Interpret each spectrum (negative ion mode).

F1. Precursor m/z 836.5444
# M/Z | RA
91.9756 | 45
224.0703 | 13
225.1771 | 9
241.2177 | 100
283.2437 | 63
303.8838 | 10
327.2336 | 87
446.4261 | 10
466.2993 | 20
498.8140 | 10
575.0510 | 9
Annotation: Ion formula C46H79NO10P-; adduct and structure open. Class: Glycerophospholipids. This scan alone may not settle the call. Estimated probability 0.96. RT 7.7 min. Collision energy 27.5.
Peak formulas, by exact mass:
  224.0703 = C7H15NO5P-
  241.2177 = C15H29O2-
  283.2437 = C21H31-
  446.4261 = C26H56NO4-

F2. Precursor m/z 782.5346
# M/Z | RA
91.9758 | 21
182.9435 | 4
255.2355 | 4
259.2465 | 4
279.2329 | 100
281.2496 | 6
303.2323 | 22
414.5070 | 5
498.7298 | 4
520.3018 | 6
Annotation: C43H77NO9P-; most likely C43H78NO9P as [M-H]-. No structure assigned. Class: Glycerophospholipids. Estimated probability 0.72. RT 9.8 min. Collision energy 27.5.
Peak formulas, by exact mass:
  255.2355 = C16H31O2-
  279.2329 = C18H31O2-
  281.2496 = C18H33O2-
  303.2323 = C20H31O2-

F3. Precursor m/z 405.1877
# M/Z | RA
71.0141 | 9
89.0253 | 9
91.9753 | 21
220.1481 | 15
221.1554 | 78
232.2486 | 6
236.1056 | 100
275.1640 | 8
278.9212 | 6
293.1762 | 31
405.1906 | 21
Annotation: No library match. Formula: undetermined. Fragments with one fitting formula: 89.0253 C3H5O3-, 71.0141 C3H3O2-. RT 3.7 min. Collision energy 27.5.

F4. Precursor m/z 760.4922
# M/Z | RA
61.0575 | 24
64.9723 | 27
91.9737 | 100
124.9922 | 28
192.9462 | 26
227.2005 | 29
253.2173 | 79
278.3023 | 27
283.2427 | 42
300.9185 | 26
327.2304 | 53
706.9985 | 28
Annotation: Ion formula C43H71NO8P-; adduct and structure open. RT 7.5 min. Collision energy 27.5.

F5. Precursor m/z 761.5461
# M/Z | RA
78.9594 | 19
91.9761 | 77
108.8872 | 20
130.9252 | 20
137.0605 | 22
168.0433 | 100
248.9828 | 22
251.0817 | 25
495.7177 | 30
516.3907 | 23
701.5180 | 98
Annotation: Tentative composition C40H78N2O9P-. Estimated probability 0.84. RT 6.8 min. Collision energy 27.5.
Peak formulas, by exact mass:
  78.9594 = O3P-
  137.0605 = C8H9O2-
  168.0433 = C4H11NO4P-
  248.9828 = C7H6O8P-
  701.5180 = C39H74O8P- (CH4N2O lost)

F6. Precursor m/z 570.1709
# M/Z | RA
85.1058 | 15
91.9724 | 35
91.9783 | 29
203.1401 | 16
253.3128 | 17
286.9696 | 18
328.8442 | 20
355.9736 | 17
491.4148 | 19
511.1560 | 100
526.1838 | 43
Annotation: Tentative composition C31H28N3O6S-. RT 3.7 min. Collision energy 27.5.

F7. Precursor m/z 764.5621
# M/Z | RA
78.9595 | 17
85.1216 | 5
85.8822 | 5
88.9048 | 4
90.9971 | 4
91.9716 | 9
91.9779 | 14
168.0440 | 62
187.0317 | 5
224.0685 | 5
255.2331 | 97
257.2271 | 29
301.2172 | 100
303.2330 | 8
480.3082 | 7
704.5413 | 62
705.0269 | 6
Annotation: Likely the lipid SM 34:1;O3 (C39H79N2O7P, [M+HCOO]-). What was isolated is the M+1 isotope of that ion. Estimated probability 0.84. The spectrum may be mixed. RT 7.9 min. Collision energy 27.5.

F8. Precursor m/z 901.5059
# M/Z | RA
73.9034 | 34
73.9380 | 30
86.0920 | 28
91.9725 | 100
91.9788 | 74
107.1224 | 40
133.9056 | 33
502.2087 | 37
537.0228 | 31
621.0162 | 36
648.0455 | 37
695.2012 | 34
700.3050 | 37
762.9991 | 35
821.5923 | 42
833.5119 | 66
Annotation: Ion formula C44H79NaO15P-; adduct and structure open. Another ion of the same compound would help confirm this. Much of the strong signal is not assigned to this ion. RT 8.3 min. Collision energy 27.5.

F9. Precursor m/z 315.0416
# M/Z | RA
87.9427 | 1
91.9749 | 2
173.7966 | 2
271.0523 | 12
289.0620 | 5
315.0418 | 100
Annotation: C18H7N2O4-; most likely C18H8N2O4 as [M-H]-. No structure assigned. This scan alone may not settle the call. Estimated probability 0.72. RT 5.9 min. Collision energy 27.5.

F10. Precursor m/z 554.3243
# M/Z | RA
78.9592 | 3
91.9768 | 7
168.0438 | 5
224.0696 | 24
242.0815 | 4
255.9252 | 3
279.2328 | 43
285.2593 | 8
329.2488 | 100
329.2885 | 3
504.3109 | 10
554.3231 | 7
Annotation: Tentative composition C29H49NO7P-. Estimated probability 0.75. RT 2.7 min. Collision energy 27.5.
Peak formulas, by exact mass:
  168.0438 = C4H11NO4P-
  224.0696 = C7H15NO5P-
  279.2328 = C18H31O2-
  285.2593 = C21H33-
  329.2488 = C22H33O2-
  504.3109 = C25H47NO7P- (C4H2 lost)
  554.3231 = C29H49NO7P- precursor

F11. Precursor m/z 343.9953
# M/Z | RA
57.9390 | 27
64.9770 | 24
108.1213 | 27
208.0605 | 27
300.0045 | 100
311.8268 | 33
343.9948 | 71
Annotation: Likely inorganic or metal-containing ion. This scan alone may not settle the call. Estimated probability 0.78. RT 11.6 min. Collision energy 27.5.

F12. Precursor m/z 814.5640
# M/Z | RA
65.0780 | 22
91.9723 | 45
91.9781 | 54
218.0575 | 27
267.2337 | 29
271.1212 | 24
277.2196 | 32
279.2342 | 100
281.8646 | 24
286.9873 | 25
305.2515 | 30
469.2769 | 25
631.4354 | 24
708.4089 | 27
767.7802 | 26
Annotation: Tentative composition C44H81NO10P-. This scan alone may not settle the call. Estimated probability 0.70. RT 8.8 min. Collision energy 27.5.
Peak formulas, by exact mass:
  267.2337 = C17H31O2-
  271.1212 = C13H19O6-
  277.2196 = C18H29O2-
  279.2342 = C18H31O2-
  305.2515 = C20H33O2-
  469.2769 = C25H42O6P-
  631.4354 = C34H64O8P- (C10H17NO2 lost)

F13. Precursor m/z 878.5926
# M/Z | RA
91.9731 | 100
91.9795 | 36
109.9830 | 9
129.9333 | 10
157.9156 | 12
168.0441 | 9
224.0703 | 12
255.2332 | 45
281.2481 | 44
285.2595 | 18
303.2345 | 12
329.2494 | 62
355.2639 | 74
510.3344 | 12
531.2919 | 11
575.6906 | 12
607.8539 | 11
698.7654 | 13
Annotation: Ion formula C49H85NO10P-; adduct and structure open. Class: Glycerophospholipids. Estimated probability 0.97. RT 9.6 min. Collision energy 27.5.
Peak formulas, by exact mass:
  168.0441 = C4H11NO4P-
  224.0703 = C7H15NO5P-
  255.2332 = C16H31O2-
  281.2481 = C18H33O2-
  285.2595 = C21H33-
  303.2345 = C20H31O2-
  329.2494 = C22H33O2-
  531.2919 = C30H44O6P-

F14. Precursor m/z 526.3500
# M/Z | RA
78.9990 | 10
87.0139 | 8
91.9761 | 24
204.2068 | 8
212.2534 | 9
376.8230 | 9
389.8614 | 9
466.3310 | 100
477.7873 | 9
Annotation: C25H53NO8P-; most likely C24H52NO6P as [M+HCOO]-. No structure assigned. Class: Glycerophospholipids. This scan alone may not settle the call. Estimated probability 0.91. RT 3.8 min. Collision energy 27.5.
Peak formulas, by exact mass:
  466.3310 = C23H49NO6P- (C2H4O2 lost)

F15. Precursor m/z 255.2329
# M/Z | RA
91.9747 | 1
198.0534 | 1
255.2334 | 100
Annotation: Ion formula C16H31O2-; adduct and structure open. May be an in-source fragment. RT 3.2 min. Collision energy 27.5.

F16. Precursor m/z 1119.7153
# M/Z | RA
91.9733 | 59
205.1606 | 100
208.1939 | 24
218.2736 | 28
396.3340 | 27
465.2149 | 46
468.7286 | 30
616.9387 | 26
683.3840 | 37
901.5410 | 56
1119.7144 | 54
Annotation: Tentative composition C69H99O12-. RT 6.5 min. Collision energy 27.5.

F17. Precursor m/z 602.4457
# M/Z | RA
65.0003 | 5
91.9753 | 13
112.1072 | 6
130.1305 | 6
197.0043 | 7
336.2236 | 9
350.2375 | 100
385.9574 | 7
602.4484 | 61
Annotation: C33H64NO6S-; most likely C33H65NO6S as [M-H]-. No structure assigned. Class: Fatty Acyls. Estimated probability 0.90. RT 5.9 min. Collision energy 27.5.
Peak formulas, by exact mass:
  336.2236 = C16H34NO4S-
  350.2375 = C17H36NO4S-
  602.4484 = C33H64NO6S- precursor

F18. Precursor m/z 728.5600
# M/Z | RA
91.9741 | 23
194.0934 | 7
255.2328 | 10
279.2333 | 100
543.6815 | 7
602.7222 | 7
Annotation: C41H79NO7P-; most likely C41H80NO7P as [M-H]-. No structure assigned. Class: Glycerophospholipids. Estimated probability 0.98. RT 10.4 min. Collision energy 27.5.
Peak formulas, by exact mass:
  255.2328 = C16H31O2-
  279.2333 = C18H31O2-

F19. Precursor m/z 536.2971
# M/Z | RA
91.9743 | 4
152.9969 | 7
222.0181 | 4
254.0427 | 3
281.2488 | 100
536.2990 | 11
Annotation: Tentatively CCCCCCCCC=CCCCCCCCC(=O)OCC(O)COP(=O)(O)OCC(N)C(=O)OC or a related isomer (C25H48NO9P, [M-H]-). Class: Glycerophospholipids. Estimated probability 0.50. RT 3.5 min. Collision energy 27.5.
Peak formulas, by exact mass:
  152.9969 = C3H6O5P-
  281.2488 = C18H33O2-
  536.2990 = C25H47NO9P- precursor
Structure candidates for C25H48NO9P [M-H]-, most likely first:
  35% CCCCCCCCC=CCCCCCCCC(=O)OCC(O)COP(=O)(O)OCC(N)C(=O)OC
  8% CCCCCCCCC=CCCCCCCCC(=O)OC(COC)COP(=O)(O)OCC(N)C(=O)O
  7% CCCCCCCCC=CCCCCCCCC(=O)OCC(COC)OP(=O)(O)OCC(N)C(=O)O
  5% CCCCCCCCC=CCCCCCCCC(=O)OCC(COP(=O)(O)OCC(N)C(=O)O)OC
  45% none of these

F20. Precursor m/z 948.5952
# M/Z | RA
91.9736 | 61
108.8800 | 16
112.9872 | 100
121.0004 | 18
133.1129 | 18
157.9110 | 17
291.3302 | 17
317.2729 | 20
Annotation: Tentative composition C50H88NNaO12P-. Another ion of the same compound would help confirm this. RT 11.0 min. Collision energy 27.5.

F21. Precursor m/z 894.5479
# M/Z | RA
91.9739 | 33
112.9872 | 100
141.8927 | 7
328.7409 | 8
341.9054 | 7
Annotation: Tentative composition C48H81NO12P-. This scan alone may not settle the call. Estimated probability 0.70. RT 8.2 min. Collision energy 27.5.
Peak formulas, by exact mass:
  112.9872 = C4HO4-

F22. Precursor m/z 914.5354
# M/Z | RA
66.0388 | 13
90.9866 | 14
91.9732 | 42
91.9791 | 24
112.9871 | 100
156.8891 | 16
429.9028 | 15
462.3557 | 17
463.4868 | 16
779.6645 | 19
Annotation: Tentative composition C45H80F3NO12P-. Another ion of the same compound would help confirm this. Much of the strong signal is not assigned to this ion. RT 10.5 min. Collision energy 27.5.

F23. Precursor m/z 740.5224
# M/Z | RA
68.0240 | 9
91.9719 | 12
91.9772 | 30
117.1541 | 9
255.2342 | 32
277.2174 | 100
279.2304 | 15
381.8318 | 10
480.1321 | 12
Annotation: C41H75NO8P-; most likely C41H76NO8P as [M-H]-. No structure assigned. Class: Glycerophospholipids. This scan alone may not settle the call. Estimated probability 0.92. RT 8.4 min. Collision energy 27.5.
Peak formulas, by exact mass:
  255.2342 = C16H31O2-
  277.2174 = C18H29O2-
Structure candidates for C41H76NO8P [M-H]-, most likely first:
  17% CCC=CCC=CCC=CCCCCCCCC(=O)OCC(COP(=O)(O)OCCN(C)C)OC(=O)CCCCCCCCCCCCCCC
  7% CCC=CCC=CCC=CCCCCCCCC(=O)OC(COC(=O)CCCCCCCCCCCCCCC)COP(=O)(O)OCCN(C)C
  76% none of these

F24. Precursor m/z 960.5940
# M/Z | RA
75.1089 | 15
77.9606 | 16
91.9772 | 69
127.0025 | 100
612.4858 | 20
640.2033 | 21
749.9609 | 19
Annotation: Tentative composition C51H88NNaO12P-. Another ion of the same compound would help confirm this. Much of the strong signal is not assigned to this ion. RT 10.3 min. Collision energy 27.5.

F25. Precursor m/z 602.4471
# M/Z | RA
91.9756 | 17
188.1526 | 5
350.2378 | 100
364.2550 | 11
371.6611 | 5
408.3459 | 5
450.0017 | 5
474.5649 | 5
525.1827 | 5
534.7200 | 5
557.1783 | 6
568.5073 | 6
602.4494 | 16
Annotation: C33H64NO6S-; most likely C33H65NO6S as [M-H]-. No structure assigned. Class: Fatty Acyls. This scan alone may not settle the call. Estimated probability 0.87. RT 6.3 min. Collision energy 27.5.
Peak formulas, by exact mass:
  350.2378 = C17H36NO4S-
  364.2550 = C18H38NO4S-
  602.4494 = C33H64NO6S- precursor

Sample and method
Species: Mus musculus
Acquired on: Thermo Q Exactive Orbitrap
Run details: medium: control diet; treatment: vehicle; material: blood plasma; chromatography: Reversed phase; Thermo Acclaim C30 (150 x 2.1mm,3um); diet: ctrl; sample source: Plasma
Study: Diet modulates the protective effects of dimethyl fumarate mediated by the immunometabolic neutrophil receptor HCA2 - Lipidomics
